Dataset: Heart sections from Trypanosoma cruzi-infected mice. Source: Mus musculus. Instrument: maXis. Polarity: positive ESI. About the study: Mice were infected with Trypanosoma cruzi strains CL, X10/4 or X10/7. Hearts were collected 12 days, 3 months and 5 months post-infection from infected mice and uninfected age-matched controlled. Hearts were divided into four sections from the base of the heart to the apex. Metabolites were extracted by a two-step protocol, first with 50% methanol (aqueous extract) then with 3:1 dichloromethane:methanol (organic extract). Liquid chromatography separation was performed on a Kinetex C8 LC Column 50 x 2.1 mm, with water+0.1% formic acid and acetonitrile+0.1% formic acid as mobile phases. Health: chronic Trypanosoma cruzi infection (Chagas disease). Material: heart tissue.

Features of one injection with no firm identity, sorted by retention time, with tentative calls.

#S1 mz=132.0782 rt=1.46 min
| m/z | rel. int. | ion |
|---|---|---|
| 90.058 | 100 | C3H8NO2+ loss of CH2N2 |
| 132.079 | 58 | C4H10N3O2+ precursor |
| 84.962 | 25 |  |
| 115.056 | 16 |  |
| 87.055 | 14 | C3H7N2O+ loss of CH3NO |
| 86.097 | 13 |  |
| 90.949 | 10 |  |
| 117.023 | 10 |  |
| 95.049 | 9 |  |
| 78.019 | 9 |  |
| 86.009 | 7 |  |
| 102.969 | 7 |  |
| 117.053 | 5 |  |
-> [M+H]+ of C4H9N3O2; best candidate, uncertain: Creatine, CN(CC(=O)O)C(=N)N. A better scan would help confirm this.
Candidates for C4H9N3O2 [M+H]+, with the chance of each: Creatine, CN(CC(=O)O)C(=N)N (0.69) | other (0.31)

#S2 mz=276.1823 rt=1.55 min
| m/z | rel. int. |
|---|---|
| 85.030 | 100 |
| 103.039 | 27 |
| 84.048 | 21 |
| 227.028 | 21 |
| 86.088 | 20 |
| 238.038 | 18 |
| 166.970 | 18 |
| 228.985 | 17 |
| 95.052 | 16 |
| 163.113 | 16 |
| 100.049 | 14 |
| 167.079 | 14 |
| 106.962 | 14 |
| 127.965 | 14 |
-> Tentative composition C13H26NO5+. A better scan would help confirm this. Some main peaks are unassigned, so the spectrum may be mixed.

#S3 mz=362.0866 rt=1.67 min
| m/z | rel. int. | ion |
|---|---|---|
| 136.063 | 100 |  |
| 152.057 | 16 |  |
| 119.038 | 15 |  |
| 83.062 | 12 | C4H7N2+ |
| 100.001 | 12 |  |
| 205.086 | 10 |  |
| 136.091 | 10 |  |
| 178.073 | 10 |  |
| 131.003 | 9 |  |
| 151.976 | 9 | C2H3NO5P+ |
| 137.046 | 9 |  |
| 227.005 | 9 |  |
| 145.014 | 9 |  |
| 177.088 | 8 |  |
-> Tentative composition C11H17N5O7P+.
Candidates for C11H16N5O7P [M+H]+, with the chance of each: COP(=O)(O)OCC1OC(n2cnc3c(N)ncnc32)C(O)C1O (0.32) | 2'-O-methyladenosine 5'-monophosphate, COC1C(O)C(COP(=O)(O)O)OC1n1cnc2c(N)ncnc21 (0.09) | other (0.59)

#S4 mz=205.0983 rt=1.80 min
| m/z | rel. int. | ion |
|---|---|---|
| 118.067 | 100 | C8H8N+ loss of C3H5NO2 |
| 146.062 | 60 | C9H8NO+ loss of C2H5NO |
| 143.074 | 43 |  |
| 188.072 | 31 | C11H10NO2+ loss of NH3 |
| 144.082 | 25 | C10H10N+ loss of CH3NO2 |
| 132.082 | 22 | C9H10N+ loss of C2H3NO2 |
| 115.055 | 21 | C9H7+ loss of C2H6N2O2 |
| 117.068 | 16 | C4H9N2O2+ loss of C7H4 |
| 130.067 | 13 | C9H8N+ loss of C2H5NO2 |
| 142.067 | 13 | C10H8N+ loss of CH5NO2 |
| 170.064 | 11 | C11H8NO+ loss of H2O + NH3 |
| 159.093 | 11 | C10H11N2+ loss of CH2O2 |
| 91.057 | 10 | C7H7+ loss of C4H6N2O2 |
| 119.069 | 9 |  |
-> [M+H]+ of C11H12N2O2; best candidate, uncertain: Tryptophan, NC(Cc1c[nH]c2ccccc12)C(=O)O. Likely class: Indoles and derivatives. A better scan would help confirm this.
Candidates for C11H12N2O2 [M+H]+, with the chance of each: Tryptophan, NC(Cc1c[nH]c2ccccc12)C(=O)O (0.67) | other (0.33)

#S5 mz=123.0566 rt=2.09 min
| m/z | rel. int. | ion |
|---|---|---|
| 123.056 | 100 | C6H7N2O+ precursor |
| 80.051 | 89 | C5H6N+ loss of HNCO |
| 96.046 | 24 | C5H6NO+ loss of HCN |
| 78.035 | 14 | C5H4N+ loss of CH3NO |
-> [M+H]+ of C6H6N2O; best candidate, uncertain: Nicotinamide, NC(=O)c1cccnc1. A better scan would help confirm this.
Candidates for C6H6N2O [M+H]+, with the chance of each: Nicotinamide, NC(=O)c1cccnc1 (0.64) | other (0.36)

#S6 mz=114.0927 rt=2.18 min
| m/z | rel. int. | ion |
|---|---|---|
| 114.093 | 100 | C6H12NO+ precursor |
| 96.082 | 24 | C6H10N+ loss of H2O |
| 79.054 | 23 | C6H7+ loss of H2O + NH3 |
| 90.948 | 6 |  |
| 95.017 | 3 |  |
| 84.082 | 3 | C5H10N+ loss of CH2O |
| 86.097 | 2 | C5H12N+ loss of CO |
| 81.063 | 2 |  |
| 105.048 | 2 |  |
| 96.003 | 2 |  |
-> [M+H]+ of C6H11NO; best candidate, uncertain: Caprolactam, OC1=NCCCCC1. A better scan would help confirm this.
Candidates for C6H11NO [M+H]+, with the chance of each: Caprolactam, OC1=NCCCCC1 (0.56) | Cyclohexanone oxime, ON=C1CCCCC1 (0.03) | other (0.41)

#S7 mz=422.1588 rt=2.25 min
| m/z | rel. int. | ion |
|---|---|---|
| 84.046 | 100 | C4H6NO+ |
| 76.023 | 92 | C2H6NS+ |
| 97.066 | 83 | C6H9O+ |
| 84.082 | 48 | C5H10N+ |
| 116.018 | 36 | C4H6NOS+ |
| 179.052 | 27 |  |
| 162.023 | 25 | C5H8NO3S+ |
| 308.093 | 25 |  |
| 177.035 | 22 |  |
| 79.055 | 21 | C6H7+ |
| 86.992 | 17 | C3H3OS+ |
| 131.047 | 17 | C4H7N2O3+ |
| 130.051 | 16 | C5H8NO3+ |
| 110.072 | 15 | C5H8N3+ |
-> Likely formula C16H27N3O8S ([M+H]+, ion C16H28N3O8S+). Likely class: Carboxylic acids and derivatives.

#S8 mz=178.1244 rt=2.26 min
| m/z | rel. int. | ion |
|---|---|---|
| 91.056 | 100 | C7H7+ loss of C4H9NO |
| 178.124 | 27 | C11H16NO+ precursor |
| 119.051 | 21 | C8H7O+ loss of C3H9N |
| 108.027 | 5 |  |
| 159.067 | 5 |  |
| 153.957 | 4 |  |
-> Tentative composition C11H16NO+. A better scan would help confirm this.

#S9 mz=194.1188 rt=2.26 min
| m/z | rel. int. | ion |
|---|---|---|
| 135.047 | 100 | C8H7O2+ loss of C3H9N |
| 107.051 | 46 | C7H7O+ loss of C4H9NO |
| 150.104 | 24 |  |
| 105.047 | 21 |  |
| 109.077 | 18 |  |
| 95.054 | 16 |  |
| 134.070 | 13 |  |
| 194.116 | 13 |  |
| 146.983 | 12 |  |
| 105.073 | 11 | C8H9+ loss of C3H7NO2 |
| 166.950 | 11 |  |
| 91.054 | 11 | C7H7+ loss of C4H9NO2 |
| 81.056 | 10 |  |
| 83.061 | 10 |  |
-> Tentative composition C11H16NO2+.

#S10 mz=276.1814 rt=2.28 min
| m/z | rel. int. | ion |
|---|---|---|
| 85.030 | 100 | C4H5O2+ loss of C9H21NO3 |
| 276.181 | 21 | C13H26NO5+ precursor |
| 84.083 | 11 | C5H10N+ loss of C8H16O5 |
| 103.041 | 7 | C4H7O3+ loss of C9H19NO2 |
-> Probably CAR 6:0;O, C13H25NO5, as [M+H]+.

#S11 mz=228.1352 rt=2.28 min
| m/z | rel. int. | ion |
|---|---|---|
| 150.104 | 100 | C8H12N3+ loss of C2H6O3 |
| 114.093 | 87 | C6H12NO+ loss of C4H6N2O2 |
| 196.109 | 59 | C9H14N3O2+ loss of CH4O |
| 109.077 | 30 | C6H9N2+ loss of C4H9NO3 |
| 151.106 | 17 |  |
| 135.081 | 14 |  |
| 96.082 | 13 | C6H10N+ loss of C4H8N2O3 |
| 83.058 | 13 |  |
| 105.046 | 10 | C6H5N2+ loss of C4H13NO3 |
| 121.068 | 10 |  |
| 82.067 | 10 | C5H8N+ loss of C5H10N2O3 |
| 81.035 | 9 | C5H5O+ loss of C5H13N3O2 |
| 133.080 | 9 |  |
| 122.083 | 9 | C4H12NO3+ loss of C6H6N2 |
-> Tentative composition C10H18N3O3+.

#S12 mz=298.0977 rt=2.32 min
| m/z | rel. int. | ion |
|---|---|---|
| 136.064 | 100 | C5H6N5+ loss of C6H10O3S |
| 84.083 | 17 | C5H10N+ |
| 119.036 | 12 | C5H3N4+ loss of C6H13NO3S |
| 137.047 | 9 | C5H5N4O+ loss of C6H11NO2S |
| 137.063 | 7 |  |
| 114.095 | 7 |  |
| 92.054 | 6 | C3H10NS+ |
| 162.106 | 6 |  |
| 94.066 | 5 | C6H8N+ |
| 123.054 | 5 |  |
| 86.096 | 4 | C5H12N+ |
| 190.099 | 4 | C10H12N3O+ loss of CH4N2O2S |
-> Likely formula C11H15N5O3S ([M+H]+, ion C11H16N5O3S+).
Candidates for C11H15N5O3S [M+H]+, with the chance of each: 5'-methylthioadenosine, CSCC1OC(n2cnc3c(N)ncnc32)C(O)C1O (0.10) | CSC1C(O)C(CO)OC1n1cnc2c(N)ncnc21 (0.06) | other (0.84)

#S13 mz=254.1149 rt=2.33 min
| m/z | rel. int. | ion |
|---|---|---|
| 208.112 | 100 | C10H14N3O2+ loss of CH2O2 |
| 176.083 | 95 | C9H10N3O+ loss of C2H6O3 |
| 135.058 | 69 | C7H7N2O+ loss of C4H9NO3 |
| 254.118 | 41 | C11H16N3O4+ precursor |
| 148.090 | 34 |  |
| 150.105 | 25 | C8H12N3+ loss of C3H4O4 |
| 91.057 | 23 | C7H7+ loss of C4H9N3O4 |
| 94.065 | 23 | C6H8N+ loss of C5H8N2O4 |
| 133.067 | 20 | C9H9O+ loss of C2H7N3O3 |
| 105.046 | 19 | C6H5N2+ loss of C5H11NO4 |
| 107.060 | 18 |  |
| 222.084 | 18 |  |
| 135.091 | 16 |  |
| 80.054 | 14 |  |
-> Tentative composition C11H16N3O4+. A better scan would help confirm this.

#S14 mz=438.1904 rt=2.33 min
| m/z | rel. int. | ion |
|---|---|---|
| 184.075 | 100 |  |
| 86.098 | 75 | C5H12N+ |
| 84.082 | 55 | C5H10N+ |
| 110.072 | 50 |  |
| 125.001 | 39 | C2H6O4P+ |
| 120.081 | 25 | C8H10N+ |
| 104.109 | 23 | C5H14NO+ |
| 438.191 | 21 | C18H33NO9P+ precursor |
| 84.046 | 21 | C4H6NO+ |
| 129.105 | 20 |  |
| 98.986 | 15 | H4O4P+ |
| 258.106 | 9 |  |
| 81.072 | 8 | C6H9+ |
| 130.064 | 8 |  |
-> Tentatively the lipid LPC 10:3;O2 (C18H32NO9P, [M+H]+).

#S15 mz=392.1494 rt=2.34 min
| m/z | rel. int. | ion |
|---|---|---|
| 86.098 | 100 | C5H12N+ |
| 84.046 | 58 | C4H6NO+ |
| 110.072 | 56 | C5H8N3+ |
| 84.082 | 54 | C5H10N+ |
| 120.083 | 40 | C8H10N+ |
| 117.038 | 29 | C5H9OS+ |
| 184.077 | 26 | C12H10NO+ |
| 124.999 | 17 |  |
| 104.107 | 17 | C5H14NO+ |
| 102.056 | 15 | C4H8NO2+ |
| 76.022 | 14 | C2H6NS+ |
| 130.052 | 14 |  |
| 83.058 | 12 |  |
| 179.049 | 11 |  |
-> [M+H]+ of C19H25N3O2S2; best candidate, uncertain: Dimetotiazine, CC(CN1c2ccccc2Sc2ccc(S(=O)(=O)N(C)C)cc21)N(C)C.
Candidates for C19H25N3O2S2 [M+H]+, with the chance of each: Dimetotiazine, CC(CN1c2ccccc2Sc2ccc(S(=O)(=O)N(C)C)cc21)N(C)C (0.56) | other (0.44)

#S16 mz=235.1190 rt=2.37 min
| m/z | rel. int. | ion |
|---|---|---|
| 83.050 | 100 | C5H7O+ loss of C5H12O5 |
| 173.083 | 71 | C8H13O4+ loss of C2H6O2 |
| 101.062 | 67 | C5H9O2+ loss of C5H10O4 |
| 155.072 | 41 | C8H11O3+ loss of C2H8O3 |
| 111.045 | 37 | C6H7O2+ loss of C4H12O4 |
| 217.110 | 29 | C10H17O5+ loss of H2O |
| 113.058 | 15 |  |
| 95.049 | 12 | C6H7O+ loss of C4H12O5 |
| 102.063 | 10 |  |
| 156.138 | 9 |  |
| 124.077 | 9 |  |
| 216.127 | 9 |  |
| 99.046 | 8 | C5H7O2+ loss of C5H12O4 |
| 107.050 | 8 | C7H7O+ loss of C3H12O5 |
-> [M+H]+ of C10H18O6; best candidate, uncertain: bis(2-hydroxyethyl) hexanedioate, O=C(CCCCC(=O)OCCO)OCCO. Likely class: Fatty Acyls.
Candidates for C10H18O6 [M+H]+, with the chance of each: bis(2-hydroxyethyl) hexanedioate, O=C(CCCCC(=O)OCCO)OCCO (0.66) | other (0.34)

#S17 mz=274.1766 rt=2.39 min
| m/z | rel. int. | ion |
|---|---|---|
| 132.078 | 100 | C4H10N3O2+ loss of C8H14O2 |
| 90.056 | 89 | C3H8NO2+ loss of C9H16N2O2 |
| 274.176 | 31 | C12H24N3O4+ precursor |
| 256.167 | 15 | C12H22N3O3+ loss of H2O |
| 142.122 | 15 |  |
| 87.059 | 14 |  |
| 100.120 | 12 |  |
| 238.156 | 11 | C12H20N3O2+ loss of 2 H2O |
| 85.031 | 9 | C4H5O2+ loss of C8H19N3O2 |
| 136.087 | 9 | C7H10N3+ loss of C5H14O4 |
| 257.172 | 8 |  |
| 114.064 | 8 |  |
| 84.045 | 7 | C4H6NO+ loss of C8H18N2O3 |
| 218.134 | 7 |  |
-> Tentative composition C12H24N3O4+. Likely class: Carboxylic acids and derivatives.

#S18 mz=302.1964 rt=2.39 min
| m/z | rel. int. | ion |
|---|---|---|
| 81.071 | 100 | C6H9+ |
| 85.030 | 60 | C4H5O2+ |
| 99.081 | 21 | C6H11O+ |
| 302.199 | 18 | C15H28NO5+ precursor |
| 79.056 | 13 | C6H7+ |
| 83.050 | 10 | C5H7O+ |
| 82.075 | 8 |  |
| 105.047 | 6 |  |
| 144.109 | 6 |  |
| 103.058 | 5 |  |
| 163.114 | 5 | C11H15O+ loss of C4H13NO4 |
| 130.070 | 5 |  |
| 129.072 | 5 | C10H9+ loss of C5H19NO5 |
| 96.090 | 4 |  |
-> Tentative composition C15H28NO5+.

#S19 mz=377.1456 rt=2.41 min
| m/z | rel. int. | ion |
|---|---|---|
| 243.089 | 100 |  |
| 172.088 | 75 | C10H10N3+ |
| 216.078 | 47 | C11H10N3O2+ loss of C6H11NO4 |
| 198.066 | 37 |  |
| 377.148 | 35 | C17H21N4O6+ precursor |
| 244.090 | 11 |  |
| 197.094 | 7 | C9H13N2O3+ loss of C8H8N2O3 |
| 130.067 | 6 | C9H8N+ |
| 84.083 | 6 | C5H10N+ |
| 173.091 | 6 |  |
| 217.075 | 5 |  |
| 359.136 | 5 | C17H19N4O5+ loss of H2O |
| 214.089 | 5 | C13H12NO2+ loss of C4H9N3O4 |
| 170.075 | 5 |  |
-> [M+H]+ of C17H20N4O6, probably Riboflavin, Cc1cc2nc3c(=O)[nH]c(=O)nc-3n(CC(O)C(O)C(O)CO)c2cc1C. Likely class: Pteridines and derivatives.
Candidates for C17H20N4O6 [M+H]+, with the chance of each: Riboflavin, Cc1cc2nc3c(=O)[nH]c(=O)nc-3n(CC(O)C(O)C(O)CO)c2cc1C (0.90) | other (0.10)

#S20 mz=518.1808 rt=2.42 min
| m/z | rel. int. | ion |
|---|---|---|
| 84.046 | 100 | C4H6NO+ |
| 133.067 | 87 | C9H9O+ |
| 105.071 | 68 | C8H9+ |
| 130.051 | 56 | C5H8NO3+ |
| 86.098 | 49 | C5H12N+ |
| 91.057 | 42 |  |
| 129.104 | 41 | C6H13N2O+ |
| 177.035 | 38 |  |
| 84.083 | 34 | C5H10N+ |
| 76.023 | 34 | C2H6NS+ |
| 110.072 | 31 | C5H8N3+ |
| 85.041 | 30 | C3H5N2O+ |
| 162.024 | 27 | C5H8NO3S+ |
| 518.183 | 23 | C21H32N3O10S+ precursor |
-> Likely formula C21H31N3O10S ([M+H]+, ion C21H32N3O10S+). Likely class: Carboxylic acids and derivatives.

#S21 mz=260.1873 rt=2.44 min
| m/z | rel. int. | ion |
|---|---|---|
| 85.031 | 100 | C4H5O2+ loss of C9H21NO2 |
| 260.191 | 26 | C13H26NO4+ precursor |
| 201.118 | 22 |  |
| 184.074 | 7 |  |
| 81.071 | 6 | C6H9+ loss of C7H17NO4 |
| 110.074 | 6 |  |
| 202.114 | 6 |  |
| 138.048 | 6 |  |
| 86.010 | 5 |  |
| 99.078 | 5 |  |
| 216.945 | 5 |  |
| 81.056 | 5 |  |
| 111.056 | 5 |  |
| 115.040 | 5 | C5H7O3+ loss of C8H19NO |
-> Tentative composition C13H26NO4+.

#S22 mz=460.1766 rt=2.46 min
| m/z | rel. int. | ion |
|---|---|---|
| 84.046 | 100 | C4H6NO+ |
| 85.041 | 62 | C3H5N2O+ |
| 177.036 | 54 |  |
| 93.071 | 43 | C7H9+ |
| 130.053 | 41 | C5H8NO3+ |
| 76.023 | 32 | C2H6NS+ |
| 131.047 | 30 | C4H7N2O3+ |
| 79.056 | 29 | C6H7+ |
| 460.179 | 25 | C19H30N3O8S+ precursor |
| 91.057 | 22 | C7H7+ |
| 185.040 | 20 |  |
| 107.085 | 18 | C8H11+ |
| 231.047 | 18 |  |
| 184.075 | 17 |  |
-> Tentative composition C19H30N3O8S+.
Candidates for C19H29N3O8S [M+H]+, with the chance of each: CCC=CC=CC(CC(=O)O)SCC(NC(=O)CCC(N)C(=O)O)C(=O)NCC(=O)O (in silico) (0.10) | other (0.90)

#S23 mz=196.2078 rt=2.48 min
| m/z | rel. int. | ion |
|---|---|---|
| 83.088 | 100 | C6H11+ loss of C7H15N |
| 196.208 | 91 | C13H26N+ precursor |
| 114.129 | 29 | C7H16N+ loss of C6H10 |
| 105.074 | 24 |  |
| 168.137 | 9 |  |
| 105.048 | 8 |  |
| 115.130 | 8 |  |
| 177.127 | 7 |  |
| 107.051 | 6 |  |
| 151.115 | 6 |  |
| 137.092 | 5 |  |
-> [M+H]+ of C13H25N; best candidate, uncertain: N,N-Dicyclohexylmethylamine, CN(C1CCCCC1)C1CCCCC1. A better scan would help confirm this.
Candidates for C13H25N [M+H]+, with the chance of each: N,N-Dicyclohexylmethylamine, CN(C1CCCCC1)C1CCCCC1 (0.69) | N-hept-6-enylcyclohexanamine, C=CCCCCCNC1CCCCC1 (0.04) | other (0.27)

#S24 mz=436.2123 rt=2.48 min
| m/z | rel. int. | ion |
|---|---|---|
| 84.046 | 100 | C4H6NO+ |
| 116.018 | 64 | C4H6NOS+ |
| 159.086 | 64 | C8H15OS+ |
| 162.024 | 46 | C5H8NO3S+ |
| 76.023 | 41 | C2H6NS+ |
| 87.029 | 28 |  |
| 130.052 | 25 | C5H8NO3+ |
| 129.068 | 25 | C5H9N2O2+ |
| 184.078 | 25 |  |
| 86.992 | 22 | C3H3OS+ |
| 85.042 | 21 | C3H5N2O+ |
| 187.118 | 20 | C10H19OS+ |
| 202.129 | 20 | C10H20NOS+ |
| 79.056 | 18 | C6H7+ |
-> Likely formula C18H33N3O7S ([M+H]+, ion C18H34N3O7S+).
Candidates for C18H33N3O7S [M+H]+, with the chance of each: NC(CCC(=O)NC(CSCCCCCCCCO)C(=O)NCC(=O)O)C(=O)O (in silico) (0.06) | CCCCCC(CCO)SCC(NC(=O)CCC(N)C(=O)O)C(=O)NCC(=O)O (in silico) (0.05) | Glutamyl-S-(C8H17O)-cysteinylglycine, CCCCCCCC(O)SCC(NC(=O)CCC(N)C(=O)O)C(=O)NCC(=O)O (0.03) | other (0.86)

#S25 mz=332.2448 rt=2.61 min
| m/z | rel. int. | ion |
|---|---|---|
| 85.029 | 100 | C4H5O2+ |
| 332.240 | 19 |  |
| 144.105 | 15 | C7H14NO2+ loss of C10H20O3 |
| 86.033 | 12 |  |
| 135.118 | 6 | C10H15+ loss of C7H19NO5 |
| 84.082 | 6 | C5H10N+ |
-> Tentatively the lipid CAR 10:0;O (C17H33NO5, [M+H]+).

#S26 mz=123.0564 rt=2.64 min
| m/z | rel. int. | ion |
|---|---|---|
| 80.051 | 100 | C5H6N+ loss of HNCO |
| 123.056 | 66 | C6H7N2O+ precursor |
| 80.398 | 19 |  |
| 96.046 | 10 | C5H6NO+ loss of HCN |
-> [M+H]+ of C6H6N2O, probably Nicotinamide, NC(=O)c1cccnc1. Likely class: Pyridines and derivatives. A better scan would help confirm this.
Candidates for C6H6N2O [M+H]+, with the chance of each: Nicotinamide, NC(=O)c1cccnc1 (0.83) | other (0.17)

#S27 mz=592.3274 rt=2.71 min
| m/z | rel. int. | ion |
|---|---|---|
| 184.074 | 100 | C5H15NO4P+ |
| 125.002 | 49 | C2H6O4P+ |
| 86.098 | 48 | C5H12N+ |
| 104.107 | 18 | C5H14NO+ |
| 592.323 | 14 |  |
| 590.313 | 13 |  |
| 87.101 | 8 |  |
| 185.080 | 7 |  |
| 187.116 | 7 |  |
| 258.108 | 6 |  |
| 93.073 | 5 | C7H9+ |
| 91.056 | 5 | C7H7+ |
| 107.049 | 5 | C7H7O+ |
| 83.050 | 5 | C5H7O+ |
-> [M+H]+ of C28H50NO10P; a weak lead is 2-(prostaglandin H2)-glycero-3-phosphocholine, CCCCCC(O)C=CC1C2CC(OO2)C1CC=CCCCC(=O)OC(CO)COP(=O)([O-])OCC[N+](C)(C)C or something close to it. Likely class: Fatty Acyls.
Candidates for C28H50NO10P [M+H]+, with the chance of each: 2-(prostaglandin H2)-glycero-3-phosphocholine, CCCCCC(O)C=CC1C2CC(OO2)C1CC=CCCCC(=O)OC(CO)COP(=O)([O-])OCC[N+](C)(C)C (0.15) | 2-(prostaglandin E2)-glycero-3-phosphocholine, CCCCCC(O)C=CC1C(O)CC(=O)C1CC=CCCCC(=O)OC(CO)COP(=O)([O-])OCC[N+](C)(C)C (0.12) | other (0.73)

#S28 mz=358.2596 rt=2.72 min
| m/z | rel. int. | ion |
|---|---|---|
| 85.030 | 100 | C4H5O2+ |
| 81.071 | 28 | C6H9+ |
| 358.264 | 13 | C19H36NO5+ precursor |
| 137.134 | 9 | C10H17+ |
| 321.172 | 8 |  |
| 278.208 | 7 |  |
| 174.108 | 6 |  |
| 82.075 | 6 |  |
| 166.069 | 6 |  |
| 129.080 | 5 |  |
| 191.152 | 5 |  |
| 225.102 | 5 |  |
| 81.886 | 5 |  |
| 108.089 | 5 |  |
-> Tentative composition C19H36NO5+.

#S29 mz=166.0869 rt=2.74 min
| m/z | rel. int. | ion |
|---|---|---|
| 166.088 | 100 | C9H12NO2+ precursor |
| 123.069 | 96 |  |
| 94.065 | 62 | C6H8N+ loss of C3H4O2 |
| 95.075 | 51 |  |
| 80.050 | 25 | C5H6N+ loss of C4H6O2 |
| 122.061 | 21 | C7H8NO+ loss of C2H4O |
| 151.065 | 19 |  |
| 152.062 | 17 |  |
| 136.042 | 14 | C7H6NO2+ loss of C2H6 |
| 82.072 | 10 |  |
| 94.102 | 9 |  |
| 150.058 | 8 | C8H8NO2+ loss of CH4 |
| 124.067 | 7 |  |
| 78.048 | 6 |  |
-> Likely formula C9H11NO2 ([M+H]+, ion C9H12NO2+). A better scan would help confirm this.
